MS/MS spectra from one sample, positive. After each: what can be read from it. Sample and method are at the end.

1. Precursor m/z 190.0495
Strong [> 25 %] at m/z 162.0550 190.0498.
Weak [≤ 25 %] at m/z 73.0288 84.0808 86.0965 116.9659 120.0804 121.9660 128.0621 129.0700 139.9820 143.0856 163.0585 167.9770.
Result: Tentatively Kynurenic acid, O=C(O)c1cc(=O)c2ccccc2[nH]1 (C10H7NO3, [M+H]+). Likely class: Quinolines and derivatives. It comes off at 84 s.
Chance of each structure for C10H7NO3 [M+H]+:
  Kynurenic acid, O=C(O)c1cc(=O)c2ccccc2[nH]1 0.59
  other 0.41
Peak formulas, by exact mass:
  162.0550: C9H8NO2+
  190.0498: precursor

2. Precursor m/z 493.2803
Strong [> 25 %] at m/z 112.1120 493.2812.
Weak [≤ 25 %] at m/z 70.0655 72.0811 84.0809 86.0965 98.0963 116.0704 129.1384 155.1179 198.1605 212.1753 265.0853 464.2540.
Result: [M+H]+ of C28H36N4O4; a weak lead is O=C1C2c3cc(ccc3OC2c2ccc(O)cc2)C2CC(O)=NCCCN1CCCCNCCCN2 or something close to it. It comes off at 84 s.
Chance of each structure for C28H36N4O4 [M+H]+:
  O=C1C2c3cc(ccc3OC2c2ccc(O)cc2)C2CC(O)=NCCCN1CCCCNCCCN2 0.41
  O=C1CC2NCCCNCCCCN(CCCN1)C(=O)C=Cc1ccc(O)c(c1)Oc1ccc2cc1 0.09
  O=C1CC2NCCCNCCCCN(CCCN1)C(=O)C1c3c(cccc32)OC1c1ccc(O)cc1 0.06
  other 0.44
Peak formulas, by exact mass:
  70.0655: C4H8N+
  72.0811: C4H10N+
  84.0809: C5H10N+
  86.0965: C5H12N+
  98.0963: C6H12N+
  112.1120: C7H14N+
  116.0704: C5H10NO2+
  129.1384: C7H17N2+
  155.1179: C8H15N2O+
  198.1605: C10H20N3O+
  212.1753: C11H22N3O+
  265.0853: C17H13O3+
  464.2540: C27H34N3O4+
  493.2812: precursor

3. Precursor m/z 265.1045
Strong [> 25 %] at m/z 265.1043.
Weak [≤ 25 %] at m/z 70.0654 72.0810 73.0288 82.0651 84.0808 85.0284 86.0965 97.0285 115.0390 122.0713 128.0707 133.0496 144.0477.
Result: Formula candidates: C10H13N6O3+, score 0.85. If right, neutral C10H12N6O3, [M+H]+. If C10H13N6O3+: peaks explained: 128.0707 C6H10NO2+, 122.0713 C6H8N3+, 115.0390 C5H7O3+, 97.0285 C5H5O2+, 85.0284 C4H5O2+, 84.0808 C5H10N+, 82.0651 C5H8N+, 73.0288 C3H5O2+, 72.0810 C4H10N+, 70.0654 C4H8N+. It comes off at 84 s.

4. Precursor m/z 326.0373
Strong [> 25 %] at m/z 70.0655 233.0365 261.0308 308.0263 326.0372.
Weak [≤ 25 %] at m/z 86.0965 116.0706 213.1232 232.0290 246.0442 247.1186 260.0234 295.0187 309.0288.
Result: Likely Urothion, CSc1c(C(O)CO)sc2nc3nc(N)[nH]c(=O)c3nc12 (C11H11N5O3S2, [M+H]+). Likely class: Pteridines and derivatives. It comes off at 85 s.
Chance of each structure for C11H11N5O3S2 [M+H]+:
  Urothion, CSc1c(C(O)CO)sc2nc3nc(N)[nH]c(=O)c3nc12 0.76
  other 0.24
Peak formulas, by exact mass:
  70.0655: C4H8N+
  232.0290: C9H6N5OS+
  233.0365: C9H7N5OS+•
  246.0442: C10H8N5OS+
  260.0234: C10H6N5O2S+
  261.0308: C10H7N5O2S+•
  295.0187: C10H9N5O2S2+•
  308.0263: C11H10N5O2S2+
  326.0372: precursor

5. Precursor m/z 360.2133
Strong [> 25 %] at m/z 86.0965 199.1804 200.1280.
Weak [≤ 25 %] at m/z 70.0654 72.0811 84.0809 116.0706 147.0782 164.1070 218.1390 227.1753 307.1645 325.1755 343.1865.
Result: [M+H]+ of C16H29N3O6; a weak lead is Leu-Leu-Asp, CC(C)CC(N)C(=O)NC(CC(C)C)C(=O)NC(CC(=O)O)C(=O)O or something close to it. It comes off at 85 s.
Chance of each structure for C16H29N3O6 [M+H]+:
  Leu-Leu-Asp, CC(C)CC(N)C(=O)NC(CC(C)C)C(=O)NC(CC(=O)O)C(=O)O 0.30
  Leu-Ile-Asp, CCC(C)C(NC(=O)C(N)CC(C)C)C(=O)NC(CC(=O)O)C(=O)O 0.07
  Ile-Leu-Asp, CCC(C)C(N)C(=O)NC(CC(C)C)C(=O)NC(CC(=O)O)C(=O)O 0.05
  Ile-Ile-Asp, CCC(C)C(N)C(=O)NC(C(=O)NC(CC(=O)O)C(=O)O)C(C)CC 0.05
  other 0.53
Peak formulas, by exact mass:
  70.0654: C4H8N+
  72.0811: C4H10N+
  84.0809: C5H10N+
  86.0965: C5H12N+
  116.0706: C5H10NO2+
  164.1070: C10H14NO+
  199.1804: C11H23N2O+
  200.1280: C10H18NO3+
  218.1390: C10H20NO4+
  227.1753: C12H23N2O2+
  307.1645: C16H23N2O4+
  325.1755: C16H25N2O5+
  343.1865: C16H27N2O6+

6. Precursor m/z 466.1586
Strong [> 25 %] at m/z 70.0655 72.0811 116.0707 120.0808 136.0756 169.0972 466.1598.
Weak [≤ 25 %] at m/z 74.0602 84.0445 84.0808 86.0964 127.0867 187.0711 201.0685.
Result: Low-mass fragments fit 127.0867 C6H11N2O+, 120.0808 C8H10N+, 116.0707 C5H10NO2+, 86.0964 C5H12N+, 84.0808 C5H10N+, 84.0445 C4H6NO+, 74.0602 C3H8NO+, 72.0811 C4H10N+, 70.0655 C4H8N+. Commonly read as 120.0808 (phenylalanine immonium), 86.0964 (leucine or isoleucine immonium), 84.0808 (lysine or pipecolate immonium), though other structures fit. Formula candidates: C17H29N3O10P+, score 0.39. It comes off at 86 s.

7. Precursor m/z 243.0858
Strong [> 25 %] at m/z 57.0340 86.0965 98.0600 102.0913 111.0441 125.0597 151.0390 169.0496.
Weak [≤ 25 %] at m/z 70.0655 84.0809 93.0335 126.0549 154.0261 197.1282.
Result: Precursor loses C5H8O4 to 111.0441. Low-mass fragments fit 84.0809 C5H10N+, 70.0655 C4H8N+, 57.0340 C3H5O+. Commonly read as 84.0809 (lysine or pipecolate immonium), 70.0655 (proline immonium), though other structures fit. It comes off at 86 s.

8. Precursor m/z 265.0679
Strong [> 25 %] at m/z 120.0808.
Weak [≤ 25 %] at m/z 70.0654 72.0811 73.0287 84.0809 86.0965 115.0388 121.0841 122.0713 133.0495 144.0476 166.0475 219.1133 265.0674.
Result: Low-mass fragments fit 122.0713 C6H8N3+, 86.0965 C5H12N+, 84.0809 C5H10N+. It comes off at 87 s.

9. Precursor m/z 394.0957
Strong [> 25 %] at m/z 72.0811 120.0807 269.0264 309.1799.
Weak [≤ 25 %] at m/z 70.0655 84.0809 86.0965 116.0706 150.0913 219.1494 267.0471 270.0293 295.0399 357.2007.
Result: Low-mass fragments fit 120.0807 C8H10N+, 116.0706 C5H10NO2+, 86.0965 C5H12N+, 84.0809 C5H10N+, 72.0811 C4H10N+, 70.0655 C4H8N+. Commonly read as 120.0807 (phenylalanine immonium), 86.0965 (leucine or isoleucine immonium), though other structures fit. It comes off at 87 s.

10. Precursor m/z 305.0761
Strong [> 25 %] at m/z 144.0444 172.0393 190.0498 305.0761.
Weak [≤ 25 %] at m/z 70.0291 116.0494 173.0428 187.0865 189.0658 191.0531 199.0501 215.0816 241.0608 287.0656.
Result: [M+H]+ of C14H12N2O6; a weak lead is 2-(2-oxo-1,2-dihydroquinoline-4-carboxamido)succinic acid, O=C(O)CC(NC(=O)c1cc(O)nc2ccccc12)C(=O)O or something close to it. Likely class: Carboxylic acids and derivatives. It comes off at 87 s.
Chance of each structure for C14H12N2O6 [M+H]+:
  2-(2-oxo-1,2-dihydroquinoline-4-carboxamido)succinic acid, O=C(O)CC(NC(=O)c1cc(O)nc2ccccc12)C(=O)O 0.30
  other 0.70
Peak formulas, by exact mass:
  70.0291: C3H4NO+
  116.0494: C8H6N+
  144.0444: C9H6NO+
  172.0393: C10H6NO2+
  187.0865: C11H11N2O+
  189.0658: C10H9N2O2+
  190.0498: C10H8NO3+
  199.0501: C11H7N2O2+
  215.0816: C12H11N2O2+
  241.0608: C13H9N2O3+
  287.0656: C14H11N2O5+
  305.0761: precursor

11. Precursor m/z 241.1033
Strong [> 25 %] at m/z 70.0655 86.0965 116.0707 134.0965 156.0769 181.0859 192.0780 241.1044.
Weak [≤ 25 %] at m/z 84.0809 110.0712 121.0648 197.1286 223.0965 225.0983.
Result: Low-mass fragments fit 110.0712 C5H8N3+. Commonly read as 110.0712 (histidine immonium), though other structures fit. It comes off at 88 s.

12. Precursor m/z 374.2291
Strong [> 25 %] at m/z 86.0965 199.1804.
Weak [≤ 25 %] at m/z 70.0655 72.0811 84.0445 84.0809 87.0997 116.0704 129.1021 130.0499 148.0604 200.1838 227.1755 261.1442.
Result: [M+H]+ of C17H31N3O6; a weak lead is Ile-Ile-Glu, CCC(C)C(N)C(=O)NC(C(=O)NC(CCC(=O)O)C(=O)O)C(C)CC or something close to it. It comes off at 88 s.
Chance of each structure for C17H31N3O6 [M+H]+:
  Ile-Ile-Glu, CCC(C)C(N)C(=O)NC(C(=O)NC(CCC(=O)O)C(=O)O)C(C)CC 0.17
  Leu-Leu-Glu, CC(C)CC(N)C(=O)NC(CC(C)C)C(=O)NC(CCC(=O)O)C(=O)O 0.10
  Ile-Leu-Glu, CCC(C)C(N)C(=O)NC(CC(C)C)C(=O)NC(CCC(=O)O)C(=O)O 0.07
  Leu-Ile-Glu, CCC(C)C(NC(=O)C(N)CC(C)C)C(=O)NC(CCC(=O)O)C(=O)O 0.05
  other 0.61
Peak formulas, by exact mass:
  86.0965: C5H12N+
  148.0604: C5H10NO4+
  199.1804: C11H23N2O+
  227.1755: C12H23N2O2+
  261.1442: C11H21N2O5+

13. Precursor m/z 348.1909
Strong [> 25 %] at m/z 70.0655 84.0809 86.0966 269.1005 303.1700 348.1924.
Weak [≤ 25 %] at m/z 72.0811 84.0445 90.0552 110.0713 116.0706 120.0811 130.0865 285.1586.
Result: Tentative composition C18H26N3O4+. This ion alone may not settle the call. It comes off at 89 s.
Peak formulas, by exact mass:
  70.0655: C4H8N+
  72.0811: C4H10N+
  84.0445: C4H6NO+
  84.0809: C5H10N+
  86.0966: C5H12N+
  90.0552: C3H8NO2+
  110.0713: C5H8N3+
  116.0706: C5H10NO2+
  120.0811: C8H10N+
  130.0865: C6H12NO2+
  285.1586: C17H21N2O2+
  303.1700: C17H23N2O3+
  348.1924: precursor

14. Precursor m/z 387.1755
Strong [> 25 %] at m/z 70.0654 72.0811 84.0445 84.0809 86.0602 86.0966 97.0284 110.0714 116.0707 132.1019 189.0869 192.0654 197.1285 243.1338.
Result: Formula candidates: C17H27N2O8+, score 0.65. If right, neutral C17H26N2O8, [M+H]+. If C17H27N2O8+: main product ions: 243.1338 C11H19N2O4+, 197.1285 C10H17N2O2+, 192.0654 C10H10NO3+, 189.0869 C7H13N2O4+, 132.1019 C6H14NO2+, 116.0707 C5H10NO2+, 97.0284 C5H5O2+, 86.0966 C5H12N+, 86.0602 C4H8NO+, 84.0809 C5H10N+, 84.0445 C4H6NO+, 72.0811 C4H10N+, 70.0654 C4H8N+. It comes off at 90 s.

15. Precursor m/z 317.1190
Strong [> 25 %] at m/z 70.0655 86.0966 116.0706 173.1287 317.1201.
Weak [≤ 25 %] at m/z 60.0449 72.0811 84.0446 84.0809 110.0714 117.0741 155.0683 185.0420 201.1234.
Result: Low-mass fragments fit 116.0706 C5H10NO2+, 86.0966 C5H12N+, 84.0809 C5H10N+, 84.0446 C4H6NO+, 72.0811 C4H10N+, 70.0655 C4H8N+, 60.0449 C2H6NO+. Commonly read as 86.0966 (leucine or isoleucine immonium), 70.0655 (proline immonium), though other structures fit. It comes off at 90 s.

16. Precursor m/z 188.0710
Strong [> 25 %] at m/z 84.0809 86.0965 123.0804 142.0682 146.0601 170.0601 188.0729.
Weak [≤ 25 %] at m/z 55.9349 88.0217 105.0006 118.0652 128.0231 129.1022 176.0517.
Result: Precursor loses H2O to 170.0601, C2H2O to 146.0601. Formula candidates: C11H10NO2+, score 0.86. If C11H10NO2+: peaks explained: 170.0601 C11H8NO+, 146.0601 C9H8NO+, 118.0652 C8H8N+. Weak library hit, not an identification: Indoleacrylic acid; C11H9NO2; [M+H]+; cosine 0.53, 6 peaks. It comes off at 90 s.

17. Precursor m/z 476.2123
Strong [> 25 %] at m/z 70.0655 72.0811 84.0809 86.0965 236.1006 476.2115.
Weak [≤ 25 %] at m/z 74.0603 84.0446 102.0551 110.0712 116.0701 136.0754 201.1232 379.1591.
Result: Likely formula C20H31N5O7 ([M+Na]+, ion C20H31N5NaO7+). It comes off at 90 s.
Peak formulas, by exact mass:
  70.0655: C4H8N+
  72.0811: C4H10N+
  74.0603: C3H8NO+
  84.0446: C4H6NO+
  84.0809: C5H10N+
  86.0965: C5H12N+
  102.0551: C4H8NO2+
  110.0712: C5H8N3+
  116.0701: C5H10NO2+
  136.0754: C8H10NO+
  201.1232: C9H17N2O3+
  236.1006: C9H15N3NaO3+
  379.1591: C15H24N4NaO6+
  476.2115: precursor

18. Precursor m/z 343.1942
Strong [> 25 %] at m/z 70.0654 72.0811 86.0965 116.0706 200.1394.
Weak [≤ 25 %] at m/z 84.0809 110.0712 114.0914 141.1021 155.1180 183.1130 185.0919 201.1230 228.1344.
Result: Low-mass fragments fit 116.0706 C5H10NO2+, 114.0914 C6H12NO+, 110.0712 C5H8N3+, 86.0965 C5H12N+, 84.0809 C5H10N+, 72.0811 C4H10N+, 70.0654 C4H8N+. Commonly read as 110.0712 (histidine immonium), 86.0965 (leucine or isoleucine immonium), 84.0809 (lysine or pipecolate immonium), though other structures fit. It comes off at 91 s.

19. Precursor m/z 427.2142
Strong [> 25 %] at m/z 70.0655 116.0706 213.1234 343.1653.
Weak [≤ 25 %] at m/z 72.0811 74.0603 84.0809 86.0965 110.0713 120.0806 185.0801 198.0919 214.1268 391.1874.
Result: Tentative composition C17H32N4NaO7+. This ion alone may not settle the call. It comes off at 91 s.
Peak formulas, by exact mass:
  70.0655: C4H8N+
  72.0811: C4H10N+
  74.0603: C3H8NO+
  84.0809: C5H10N+
  86.0965: C5H12N+
  110.0713: C5H8N3+
  116.0706: C5H10NO2+
  120.0806: C8H10N+
  198.0919: C13H12NO+
  213.1234: C10H17N2O3+

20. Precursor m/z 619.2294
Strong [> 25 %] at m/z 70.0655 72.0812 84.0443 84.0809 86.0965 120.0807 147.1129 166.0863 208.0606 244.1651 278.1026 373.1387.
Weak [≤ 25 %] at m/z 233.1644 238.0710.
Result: Low-mass fragments fit 147.1129 C6H15N2O2+, 120.0807 C8H10N+, 86.0965 C5H12N+, 84.0809 C5H10N+, 84.0443 C4H6NO+, 72.0812 C4H10N+, 70.0655 C4H8N+. Commonly read as 120.0807 (phenylalanine immonium), 86.0965 (leucine or isoleucine immonium), 84.0809 (lysine or pipecolate immonium), though other structures fit. It comes off at 91 s.

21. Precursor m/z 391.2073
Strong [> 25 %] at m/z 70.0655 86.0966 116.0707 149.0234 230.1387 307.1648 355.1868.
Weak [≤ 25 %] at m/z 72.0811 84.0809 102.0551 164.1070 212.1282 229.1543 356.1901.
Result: Likely formula C17H30N2O8 ([M+H]+, ion C17H31N2O8+). A better scan would help confirm this. It comes off at 91 s.
Chance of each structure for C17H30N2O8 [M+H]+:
  CC(C)CC(NCC(=O)C(O)C(O)C(O)CO)C(=O)N1CCCC1C(=O)O (in silico) 0.11
  other 0.89
Peak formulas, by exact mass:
  70.0655: C4H8N+
  72.0811: C4H10N+
  84.0809: C5H10N+
  86.0966: C5H12N+
  102.0551: C4H8NO2+
  116.0707: C5H10NO2+
  149.0234: C8H5O3+
  164.1070: C10H14NO+
  212.1282: C11H18NO3+
  229.1543: C11H21N2O3+
  230.1387: C11H20NO4+
  307.1648: C16H23N2O4+
  355.1868: C17H27N2O6+

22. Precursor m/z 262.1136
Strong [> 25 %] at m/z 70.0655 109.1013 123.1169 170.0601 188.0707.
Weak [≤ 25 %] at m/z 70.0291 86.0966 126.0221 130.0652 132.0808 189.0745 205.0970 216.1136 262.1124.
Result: No annotation. It comes off at 92 s.

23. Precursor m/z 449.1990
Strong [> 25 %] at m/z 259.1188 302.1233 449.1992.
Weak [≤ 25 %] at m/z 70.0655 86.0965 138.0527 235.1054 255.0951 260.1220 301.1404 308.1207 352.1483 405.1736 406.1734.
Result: Likely formula C19H30N4O7 ([M+Na]+, ion C19H30N4NaO7+). It comes off at 93 s.
Chance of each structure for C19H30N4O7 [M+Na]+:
  CC(=O)NC(C)C(=O)NC(C(=O)N1CCCC1C(=O)N1CCCC1C(=O)O)C(C)O (in silico) 0.12
  Asp-Val-Pro-Pro, CC(C)C(NC(=O)C(N)CC(=O)O)C(=O)N1CCCC1C(=O)N1CCCC1C(=O)O 0.05
  other 0.83
Peak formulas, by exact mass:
  70.0655: C4H8N+
  86.0965: C5H12N+
  138.0527: C5H9NNaO2+
  235.1054: C10H16N2NaO3+
  302.1233: C13H20NO7+
  308.1207: C12H19N3NaO5+
  352.1483: C14H23N3NaO6+
  405.1736: C17H26N4NaO6+
  406.1734: C18H27N2NaO7+•
  449.1992: precursor

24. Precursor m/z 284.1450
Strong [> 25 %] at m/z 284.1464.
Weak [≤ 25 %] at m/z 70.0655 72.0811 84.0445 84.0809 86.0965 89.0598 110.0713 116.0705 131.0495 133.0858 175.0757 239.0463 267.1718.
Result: Tentative composition C12H23NNaO5+. A better scan would help confirm this. It comes off at 94 s.
Peak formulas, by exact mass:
  70.0655: C4H8N+
  72.0811: C4H10N+
  84.0445: C4H6NO+
  84.0809: C5H10N+
  86.0965: C5H12N+
  89.0598: C4H9O2+
  116.0705: C5H10NO2+
  131.0495: C9H7O+
  133.0858: C6H13O3+
  175.0757: C11H11O2+
  284.1464: precursor

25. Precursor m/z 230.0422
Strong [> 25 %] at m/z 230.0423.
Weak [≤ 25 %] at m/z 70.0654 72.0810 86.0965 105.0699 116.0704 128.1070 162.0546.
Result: Composition C10H9NNaO4+; not identified further. This ion alone may not settle the call. It comes off at 95 s.

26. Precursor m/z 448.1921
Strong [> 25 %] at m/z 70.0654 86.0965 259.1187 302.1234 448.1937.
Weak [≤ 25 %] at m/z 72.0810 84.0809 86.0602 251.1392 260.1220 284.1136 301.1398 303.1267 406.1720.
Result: Tentative composition C19H26N7O6+. It comes off at 95 s.
Peak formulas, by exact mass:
  70.0654: C4H8N+
  72.0810: C4H10N+
  84.0809: C5H10N+
  86.0602: C4H8NO+
  86.0965: C5H12N+
  251.1392: C13H19N2O3+
  302.1234: C14H16N5O3+
  406.1720: C18H24N5O6+
  448.1937: precursor

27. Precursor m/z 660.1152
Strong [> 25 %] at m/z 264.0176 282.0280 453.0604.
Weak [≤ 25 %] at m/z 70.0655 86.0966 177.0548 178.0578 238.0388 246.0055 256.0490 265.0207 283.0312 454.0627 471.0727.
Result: Low-mass fragments fit 86.0966 C5H12N+, 70.0655 C4H8N+. It comes off at 96 s.

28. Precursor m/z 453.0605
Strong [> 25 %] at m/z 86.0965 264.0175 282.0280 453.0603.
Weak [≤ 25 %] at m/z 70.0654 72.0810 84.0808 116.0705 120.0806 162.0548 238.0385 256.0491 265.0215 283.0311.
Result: Low-mass fragments fit 120.0806 C8H10N+, 116.0705 C5H10NO2+, 86.0965 C5H12N+, 84.0808 C5H10N+, 72.0810 C4H10N+, 70.0654 C4H8N+. Commonly read as 86.0965 (leucine or isoleucine immonium), 70.0654 (proline immonium), though other structures fit. Formula candidates: C18H17N2O10S+, score 0.15. It comes off at 96 s.

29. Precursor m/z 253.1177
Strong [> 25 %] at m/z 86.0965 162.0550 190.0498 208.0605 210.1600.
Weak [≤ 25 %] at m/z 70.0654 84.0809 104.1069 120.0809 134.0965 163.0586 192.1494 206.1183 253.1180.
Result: Likely formula C12H13NO4 ([M+NH4]+, ion C12H17N2O4+). It comes off at 96 s.
Peak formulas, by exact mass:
  70.0654: C4H8N+
  84.0809: C5H10N+
  86.0965: C5H12N+
  120.0809: C8H10N+
  134.0965: C9H12N+
  162.0550: C9H8NO2+
  190.0498: C10H8NO3+
  208.0605: C10H10NO4+
  253.1180: precursor

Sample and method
Organism: Mus musculus
MS platform: Q Exactive
Preparation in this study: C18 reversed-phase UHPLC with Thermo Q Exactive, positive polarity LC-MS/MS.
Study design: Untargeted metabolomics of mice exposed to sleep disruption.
Strain: C57BL/6N
Method: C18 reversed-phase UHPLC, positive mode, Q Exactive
Treatment: sleep disruption (group not specified)
Dataset: ONR MouseStudy
Repository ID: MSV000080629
